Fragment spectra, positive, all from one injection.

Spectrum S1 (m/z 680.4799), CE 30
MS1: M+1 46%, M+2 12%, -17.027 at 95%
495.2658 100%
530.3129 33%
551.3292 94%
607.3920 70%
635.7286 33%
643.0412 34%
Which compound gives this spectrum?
Best ion formula, uncertain: C42H67NO4P+. This scan alone may not settle the call. RT 16.7 min.

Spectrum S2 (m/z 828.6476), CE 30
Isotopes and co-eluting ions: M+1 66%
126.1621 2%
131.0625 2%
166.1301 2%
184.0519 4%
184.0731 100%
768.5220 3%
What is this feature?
Best ion formula, uncertain: C47H91NO8P+. Class: Glycerophospholipids. (p = 0.78). RT 16.7 min.
Fragment ions: m/z 184.0731 C5H15NO4P+

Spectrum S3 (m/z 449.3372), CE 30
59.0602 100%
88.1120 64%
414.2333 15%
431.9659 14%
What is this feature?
Best ion formula, uncertain: C26H45N2O4+. This scan alone may not settle the call. (p = 0.89) The spectrum may be mixed. RT 16.7 min.
Fragment ions: m/z 88.1120 C5H14N+; m/z 59.0602 C2H7N2+

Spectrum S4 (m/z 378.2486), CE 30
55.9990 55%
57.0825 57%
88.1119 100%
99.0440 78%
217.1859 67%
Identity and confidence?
Best ion formula, uncertain: C18H36NO7+. This scan alone may not settle the call. Much of the strong signal is not assigned to this ion. The spectrum may be mixed. RT 16.6 min.

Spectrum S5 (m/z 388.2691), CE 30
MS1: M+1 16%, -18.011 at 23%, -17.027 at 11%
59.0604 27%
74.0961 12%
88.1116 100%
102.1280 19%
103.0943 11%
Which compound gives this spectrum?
Best ion formula, uncertain: C20H38NO6+. This ion alone may not settle the call. (p = 0.76). RT 16.7 min.
Fragment ions: m/z 102.1280 C6H16N+; m/z 88.1116 C5H14N+; m/z 74.0961 C4H12N+

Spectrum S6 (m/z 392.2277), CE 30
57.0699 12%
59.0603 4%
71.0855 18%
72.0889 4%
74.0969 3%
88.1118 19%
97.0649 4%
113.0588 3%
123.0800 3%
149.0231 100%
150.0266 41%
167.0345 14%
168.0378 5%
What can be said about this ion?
Best ion formula, uncertain: C18H34NO8+. This spectrum alone may not be enough to confirm it. (p = 0.73) The spectrum may be mixed. RT 16.7 min.
Fragment ions: m/z 167.0345 C8H7O4+; m/z 149.0231 C8H5O3+; m/z 97.0649 C6H9O+; m/z 71.0855 C5H11+; m/z 57.0699 C4H9+

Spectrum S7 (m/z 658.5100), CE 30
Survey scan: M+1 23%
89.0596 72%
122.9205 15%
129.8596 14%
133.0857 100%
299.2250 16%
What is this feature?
Likely formula C33H68O11 ([M+NH4]+, ion C33H72NO11+). (p = 0.72). RT 16.7 min.
Candidates for C33H68O11 [M+NH4]+, with the chance of each: C13-Alcohol-10-ethoxylate, CCCCCCCCCCCCCOCCOCCOCCOCCOCCOCCOCCOCCOCCOCCO: 21%; other: 79%
Fragment ions: m/z 133.0857 C6H13O3+; m/z 89.0596 C4H9O2+

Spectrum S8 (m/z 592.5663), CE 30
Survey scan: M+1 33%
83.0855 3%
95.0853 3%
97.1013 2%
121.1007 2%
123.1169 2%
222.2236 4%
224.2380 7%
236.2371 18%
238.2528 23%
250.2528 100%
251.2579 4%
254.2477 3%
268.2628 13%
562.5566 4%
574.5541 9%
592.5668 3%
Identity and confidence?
A weak lead: Cer 38:2;O2, C38H73NO3, [M+H]+. (p = 0.57). RT 16.6 min.
Fragment ions: m/z 592.5668 precursor; m/z 574.5541 C38H72NO2+; m/z 268.2628 C17H34NO+; m/z 250.2528 C17H32N+; m/z 238.2528 C16H32N+; m/z 236.2371 C16H30N+

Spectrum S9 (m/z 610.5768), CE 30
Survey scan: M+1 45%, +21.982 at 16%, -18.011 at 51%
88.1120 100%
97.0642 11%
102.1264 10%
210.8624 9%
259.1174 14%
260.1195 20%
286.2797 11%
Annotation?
A weak lead: Cer 38:1;O3, C38H75NO4, [M+H]+. This scan alone may not settle the call. (p = 0.51). RT 16.6 min.
Fragment ions: m/z 97.0642 C6H9O+; m/z 88.1120 C5H14N+

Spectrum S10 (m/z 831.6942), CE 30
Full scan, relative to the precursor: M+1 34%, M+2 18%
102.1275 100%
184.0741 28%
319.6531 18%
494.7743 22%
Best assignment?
Best ion formula, uncertain: C47H96N2O7P+. This ion alone may not settle the call. (p = 0.51). RT 16.7 min.
Fragment ions: m/z 102.1275 C6H16N+

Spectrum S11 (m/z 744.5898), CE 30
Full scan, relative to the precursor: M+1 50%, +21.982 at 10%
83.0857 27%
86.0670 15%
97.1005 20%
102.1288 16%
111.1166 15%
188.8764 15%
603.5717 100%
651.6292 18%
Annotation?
Composition C42H83NO7P+; not identified further. This scan alone may not settle the call. (p = 0.94). RT 16.7 min.
Fragment ions: m/z 651.6292 C42H83O4+; m/z 603.5717 C40H75O3+; m/z 111.1166 C8H15+; m/z 97.1005 C7H13+; m/z 83.0857 C6H11+

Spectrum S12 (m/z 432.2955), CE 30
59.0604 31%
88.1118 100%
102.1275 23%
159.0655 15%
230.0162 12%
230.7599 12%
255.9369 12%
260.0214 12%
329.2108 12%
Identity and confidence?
Best ion formula, uncertain: C22H42NO7+. This scan alone may not settle the call. (p = 0.71) The spectrum may be mixed. RT 16.6 min.
Fragment ions: m/z 329.2108 C21H29O3+; m/z 159.0655 C7H11O4+; m/z 102.1275 C6H16N+; m/z 88.1118 C5H14N+

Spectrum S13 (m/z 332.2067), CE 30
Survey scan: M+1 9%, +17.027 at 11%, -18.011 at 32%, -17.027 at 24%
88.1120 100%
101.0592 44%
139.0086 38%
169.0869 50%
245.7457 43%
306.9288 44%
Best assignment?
Best ion formula, uncertain: C16H30NO6+. This scan alone may not settle the call. RT 16.6 min.

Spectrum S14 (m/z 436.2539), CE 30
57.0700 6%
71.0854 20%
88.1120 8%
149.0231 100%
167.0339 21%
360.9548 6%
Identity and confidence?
Low-mass fragments fit 88.1120 C5H14N+, 71.0854 C5H11+, 57.0700 C4H9+. The spectrum may be mixed. RT 16.6 min.

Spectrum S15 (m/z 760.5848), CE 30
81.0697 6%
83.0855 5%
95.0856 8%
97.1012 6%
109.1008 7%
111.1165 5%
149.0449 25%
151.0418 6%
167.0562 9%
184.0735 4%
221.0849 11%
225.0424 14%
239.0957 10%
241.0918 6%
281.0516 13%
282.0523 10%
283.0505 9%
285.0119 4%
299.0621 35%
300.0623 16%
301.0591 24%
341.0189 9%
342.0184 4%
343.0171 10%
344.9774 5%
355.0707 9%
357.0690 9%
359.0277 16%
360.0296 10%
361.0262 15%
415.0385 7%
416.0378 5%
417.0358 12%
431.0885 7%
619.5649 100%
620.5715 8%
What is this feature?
Mass differences fit C2H8NO4P to 619.5649. Low-mass fragments fit 167.0562 C6H7N4O2+, 109.1008 C8H13+, 97.1012 C7H13+, 95.0856 C7H11+, 81.0697 C6H9+. The spectrum may be mixed. RT 16.6 min.

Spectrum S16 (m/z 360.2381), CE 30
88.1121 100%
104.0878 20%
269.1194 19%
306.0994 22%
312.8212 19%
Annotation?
Best ion formula, uncertain: C18H34NO6+. This scan alone may not settle the call. (p = 0.86) The spectrum may be mixed. RT 16.6 min.
Fragment ions: m/z 88.1121 C5H14N+

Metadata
Sample origin: Caenorhabditis elegans
MS platform: Thermo Orbitrap ID-X Tribrid
Sample metadata: medium: NGM plates with OP50, 51 mM NaCl; material: whole worms (day 1 adults); time: day 1 adult; method: positive mode lipidomics, C18; genotype: osm-8(dr170) mutant; sample source: C.Elegans tissue
Title: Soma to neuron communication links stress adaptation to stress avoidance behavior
